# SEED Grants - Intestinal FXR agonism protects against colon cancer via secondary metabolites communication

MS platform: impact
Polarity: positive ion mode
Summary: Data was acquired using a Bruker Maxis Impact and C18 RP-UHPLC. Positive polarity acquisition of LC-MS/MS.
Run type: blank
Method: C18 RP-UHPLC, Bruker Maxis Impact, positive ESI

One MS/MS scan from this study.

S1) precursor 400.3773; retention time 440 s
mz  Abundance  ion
115.9629  710
116.9699  852
117.9598  568
133.9735  3425
196.9795  629
296.2980  1372
299.9845  842
311.2952  9999  C20H39O2+
311.9524  572
312.3002  1377
325.1527  582
331.9547  767
348.9921  743
400.3763  577  C24H50NO3+ precursor
Assignment: Tentative composition C24H50NO3+. Estimated probability 0.83.
